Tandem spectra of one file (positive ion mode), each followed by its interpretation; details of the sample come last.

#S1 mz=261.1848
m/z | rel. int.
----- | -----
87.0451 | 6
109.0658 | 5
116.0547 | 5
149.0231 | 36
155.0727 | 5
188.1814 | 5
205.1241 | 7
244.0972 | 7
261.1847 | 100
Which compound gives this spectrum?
By mass alone: 109.0658 C7H9O+, 87.0451 C4H7O2+. Formula: undetermined. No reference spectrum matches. Observed at 0.1 min.

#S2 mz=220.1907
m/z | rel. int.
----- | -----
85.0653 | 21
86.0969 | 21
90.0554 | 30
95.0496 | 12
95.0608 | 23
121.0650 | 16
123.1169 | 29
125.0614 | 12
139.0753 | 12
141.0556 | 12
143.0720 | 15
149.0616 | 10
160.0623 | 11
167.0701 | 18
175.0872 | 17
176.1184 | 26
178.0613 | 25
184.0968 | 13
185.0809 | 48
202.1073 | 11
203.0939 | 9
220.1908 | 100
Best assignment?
The ion is C11H26NO3+. A better scan would help confirm this. Observed at 0.6 min.

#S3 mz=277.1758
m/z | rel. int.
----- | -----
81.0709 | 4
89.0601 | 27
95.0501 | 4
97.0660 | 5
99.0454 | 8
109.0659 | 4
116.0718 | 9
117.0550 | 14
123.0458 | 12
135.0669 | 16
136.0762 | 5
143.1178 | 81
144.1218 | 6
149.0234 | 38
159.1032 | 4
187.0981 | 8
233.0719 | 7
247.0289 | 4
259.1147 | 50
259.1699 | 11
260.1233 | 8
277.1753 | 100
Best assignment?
Ion formula probably C12H25N2O5+. This ion alone may not settle the call. Observed at 0.7 min.
Peak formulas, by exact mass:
  m/z 277.1753 C12H25N2O5+ (precursor)
  m/z 149.0234 C8H5O3+ (loss of C4H20N2O2)
  m/z 143.1178 C7H15N2O+ (loss of C5H10O4)
  m/z 136.0762 C8H10NO+ (loss of C4H15NO4)
  m/z 117.0550 C5H9O3+ (loss of C7H16N2O2)
  m/z 109.0659 C7H9O+ (loss of C5H16N2O4)
  m/z 95.0501 C6H7O+ (loss of C6H18N2O4)
  m/z 89.0601 C4H9O2+ (loss of C8H16N2O3)
  m/z 81.0709 C6H9+ (loss of C6H16N2O5)

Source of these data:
Source given for the study: environmental samples
MS platform: Q Exactive
Preparation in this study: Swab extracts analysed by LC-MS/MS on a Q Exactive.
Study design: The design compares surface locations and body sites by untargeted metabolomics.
Material: car surface swab
Area: driver
Study: MS Human habitat Group 3
